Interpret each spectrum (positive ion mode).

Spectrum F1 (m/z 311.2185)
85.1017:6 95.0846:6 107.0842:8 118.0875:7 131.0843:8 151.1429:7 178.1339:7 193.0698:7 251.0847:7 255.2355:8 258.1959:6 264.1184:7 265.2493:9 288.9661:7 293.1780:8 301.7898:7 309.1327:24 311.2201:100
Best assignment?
Small ions: 85.1017 C6H13+. Retention time: 1.1 min.

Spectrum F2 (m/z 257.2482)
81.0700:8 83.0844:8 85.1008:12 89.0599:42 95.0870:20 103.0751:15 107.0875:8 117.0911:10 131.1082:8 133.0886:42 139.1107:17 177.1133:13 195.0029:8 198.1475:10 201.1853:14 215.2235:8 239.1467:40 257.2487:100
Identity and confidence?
Tentative composition C16H33O2+. Retention time: 0.9 min.

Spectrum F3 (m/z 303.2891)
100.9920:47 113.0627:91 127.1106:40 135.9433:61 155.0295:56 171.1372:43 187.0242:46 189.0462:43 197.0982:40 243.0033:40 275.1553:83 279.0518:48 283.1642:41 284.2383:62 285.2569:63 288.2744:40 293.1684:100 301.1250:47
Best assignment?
No confident match or formula. Retention time: 1.0 min.

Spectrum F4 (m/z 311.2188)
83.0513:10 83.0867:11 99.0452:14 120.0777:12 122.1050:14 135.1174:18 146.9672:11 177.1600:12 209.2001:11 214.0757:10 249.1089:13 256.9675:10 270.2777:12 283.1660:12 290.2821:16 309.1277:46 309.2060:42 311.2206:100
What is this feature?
Unassigned. Retention time: 0.9 min.

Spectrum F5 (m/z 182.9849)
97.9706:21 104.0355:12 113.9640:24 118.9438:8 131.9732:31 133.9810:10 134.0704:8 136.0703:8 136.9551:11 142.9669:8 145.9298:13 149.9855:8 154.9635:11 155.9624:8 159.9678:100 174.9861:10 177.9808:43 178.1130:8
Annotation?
Reads as inorganic or metal-containing ion. A better scan would help confirm this. Retention time: 0.9 min.

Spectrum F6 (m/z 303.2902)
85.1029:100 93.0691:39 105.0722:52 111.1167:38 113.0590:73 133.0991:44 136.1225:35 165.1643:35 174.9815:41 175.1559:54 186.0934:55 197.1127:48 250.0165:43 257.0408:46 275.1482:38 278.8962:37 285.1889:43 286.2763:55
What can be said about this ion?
Small ions: 93.0691 C7H9+. Retention time: 0.9 min.

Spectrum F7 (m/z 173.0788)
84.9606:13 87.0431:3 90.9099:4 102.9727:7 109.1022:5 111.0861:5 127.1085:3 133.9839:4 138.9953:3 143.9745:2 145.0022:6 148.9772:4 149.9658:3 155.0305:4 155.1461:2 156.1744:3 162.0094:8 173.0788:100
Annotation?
Tentative composition C6H14NaO4+. Another ion of the same compound would help confirm this. Retention time: 1.1 min.

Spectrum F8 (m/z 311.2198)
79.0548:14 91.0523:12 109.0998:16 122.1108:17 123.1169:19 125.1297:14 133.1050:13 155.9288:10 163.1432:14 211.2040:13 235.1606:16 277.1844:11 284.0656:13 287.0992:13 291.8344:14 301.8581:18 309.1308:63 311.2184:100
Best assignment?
Small ions: 163.1432 C7H19N2O2+, 123.1169 C9H15+, 79.0548 C6H7+. Retention time: 0.9 min.

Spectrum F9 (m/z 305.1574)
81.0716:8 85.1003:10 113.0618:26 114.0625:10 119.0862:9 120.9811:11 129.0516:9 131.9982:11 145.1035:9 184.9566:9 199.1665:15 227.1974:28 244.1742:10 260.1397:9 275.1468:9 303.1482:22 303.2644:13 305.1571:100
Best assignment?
Composition C12H26NaO7+; not identified further. Another ion of the same compound would help confirm this. Retention time: 1.0 min.

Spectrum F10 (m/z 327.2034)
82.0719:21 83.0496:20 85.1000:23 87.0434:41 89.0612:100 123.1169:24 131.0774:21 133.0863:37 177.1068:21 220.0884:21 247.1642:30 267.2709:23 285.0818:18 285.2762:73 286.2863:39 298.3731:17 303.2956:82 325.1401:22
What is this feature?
Tentative composition C14H31O8+. A better scan would help confirm this. Much of the strong signal is not assigned to this ion. Retention time: 1.1 min.

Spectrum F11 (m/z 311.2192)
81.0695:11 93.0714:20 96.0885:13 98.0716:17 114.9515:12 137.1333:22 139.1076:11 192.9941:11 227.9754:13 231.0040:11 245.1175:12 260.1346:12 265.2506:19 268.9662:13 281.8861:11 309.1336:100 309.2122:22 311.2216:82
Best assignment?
Small ions: 81.0695 C6H9+. Retention time: 0.9 min.

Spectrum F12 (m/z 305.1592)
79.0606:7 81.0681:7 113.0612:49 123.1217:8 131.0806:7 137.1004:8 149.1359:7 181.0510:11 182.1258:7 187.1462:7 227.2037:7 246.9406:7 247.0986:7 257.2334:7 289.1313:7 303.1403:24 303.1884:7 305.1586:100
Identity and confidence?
Small ions: 131.0806 C5H11N2O2+. Retention time: 0.9 min.

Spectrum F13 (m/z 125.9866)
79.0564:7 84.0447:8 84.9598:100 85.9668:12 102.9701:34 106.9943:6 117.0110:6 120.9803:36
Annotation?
Reads as calcium adduct ion (CaC3H4NO2+). Retention time: 1.0 min.

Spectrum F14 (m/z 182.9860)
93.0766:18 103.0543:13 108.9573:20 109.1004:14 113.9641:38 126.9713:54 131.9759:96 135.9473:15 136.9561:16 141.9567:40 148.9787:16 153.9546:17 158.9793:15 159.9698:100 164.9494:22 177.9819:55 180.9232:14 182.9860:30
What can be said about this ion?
Reads as inorganic or metal-containing ion. A better scan would help confirm this. Retention time: 1.0 min.

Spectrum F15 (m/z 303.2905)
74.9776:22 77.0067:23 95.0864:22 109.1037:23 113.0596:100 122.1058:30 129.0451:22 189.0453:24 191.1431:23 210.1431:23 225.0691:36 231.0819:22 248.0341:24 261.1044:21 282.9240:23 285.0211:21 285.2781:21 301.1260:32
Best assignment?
Small ions: 95.0864 C7H11+. Retention time: 1.1 min.

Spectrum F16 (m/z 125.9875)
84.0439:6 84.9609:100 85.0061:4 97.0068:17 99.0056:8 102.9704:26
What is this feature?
Reads as inorganic or metal-containing ion. Retention time: 1.0 min.

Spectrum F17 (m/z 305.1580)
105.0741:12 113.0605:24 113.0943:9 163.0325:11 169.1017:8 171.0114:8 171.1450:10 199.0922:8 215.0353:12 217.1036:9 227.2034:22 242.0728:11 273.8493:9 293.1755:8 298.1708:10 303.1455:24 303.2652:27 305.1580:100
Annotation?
Tentative composition C12H26NaO7+. Another ion of the same compound would help confirm this. Retention time: 0.9 min.

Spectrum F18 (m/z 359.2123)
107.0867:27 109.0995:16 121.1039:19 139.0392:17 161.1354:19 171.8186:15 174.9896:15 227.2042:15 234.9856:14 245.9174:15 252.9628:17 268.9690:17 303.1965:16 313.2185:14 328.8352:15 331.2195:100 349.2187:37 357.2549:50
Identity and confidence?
Small ions: 139.0392 C7H7O3+. Retention time: 1.0 min.

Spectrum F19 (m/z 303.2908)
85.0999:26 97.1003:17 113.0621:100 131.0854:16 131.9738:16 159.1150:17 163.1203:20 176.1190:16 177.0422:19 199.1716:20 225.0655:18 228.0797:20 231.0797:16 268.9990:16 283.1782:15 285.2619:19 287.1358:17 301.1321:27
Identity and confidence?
Small ions: 97.1003 C7H13+. Retention time: 0.9 min.

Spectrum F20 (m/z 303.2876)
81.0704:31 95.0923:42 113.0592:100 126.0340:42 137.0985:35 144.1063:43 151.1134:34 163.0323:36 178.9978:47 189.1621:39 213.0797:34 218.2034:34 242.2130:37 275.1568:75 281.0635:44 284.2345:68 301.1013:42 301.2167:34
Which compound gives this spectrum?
Small ions: 81.0704 C6H9+. Retention time: 0.9 min.

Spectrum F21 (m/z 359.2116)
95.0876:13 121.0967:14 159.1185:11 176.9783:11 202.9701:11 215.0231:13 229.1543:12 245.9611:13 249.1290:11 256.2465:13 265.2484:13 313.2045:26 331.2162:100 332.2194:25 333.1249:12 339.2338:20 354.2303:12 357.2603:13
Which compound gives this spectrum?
Tentative composition C24H27N2O+. Much of the strong signal is not assigned to this ion. Retention time: 0.9 min.

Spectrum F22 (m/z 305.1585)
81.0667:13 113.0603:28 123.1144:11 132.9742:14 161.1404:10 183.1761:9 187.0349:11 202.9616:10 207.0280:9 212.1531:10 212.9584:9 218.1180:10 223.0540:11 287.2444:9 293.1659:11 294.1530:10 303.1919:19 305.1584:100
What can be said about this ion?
Tentative composition C12H26NaO7+. Another ion of the same compound would help confirm this. Retention time: 0.9 min.

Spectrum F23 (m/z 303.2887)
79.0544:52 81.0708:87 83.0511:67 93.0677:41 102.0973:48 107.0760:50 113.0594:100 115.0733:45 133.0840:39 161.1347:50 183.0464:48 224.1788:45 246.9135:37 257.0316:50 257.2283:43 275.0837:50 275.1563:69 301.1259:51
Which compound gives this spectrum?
Small ions: 81.0708 C6H9+, 79.0544 C6H7+. Retention time: 0.9 min.

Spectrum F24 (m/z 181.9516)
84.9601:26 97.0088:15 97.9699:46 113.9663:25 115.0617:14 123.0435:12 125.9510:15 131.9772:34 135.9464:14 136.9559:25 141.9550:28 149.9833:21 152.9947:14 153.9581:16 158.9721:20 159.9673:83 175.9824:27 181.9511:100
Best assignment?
Neutral losses: CH2O2 to 135.9464. Retention time: 0.8 min.

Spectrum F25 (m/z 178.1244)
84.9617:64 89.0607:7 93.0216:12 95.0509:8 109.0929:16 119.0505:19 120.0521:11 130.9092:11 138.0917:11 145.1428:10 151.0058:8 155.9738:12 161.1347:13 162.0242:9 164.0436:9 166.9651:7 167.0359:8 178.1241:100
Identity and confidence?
Neutral losses: C3H9N to 119.0505. Small ions: 138.0917 C8H12NO+. Retention time: 1.1 min.

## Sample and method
Acquired on: maXis
Method: RP C18 LC-MS/MS positive, maXis qTOF
Run type: blank
Data set: AMG 500 antibiotics 09222016
Keywords: Fecal, American Gut, antibiotic
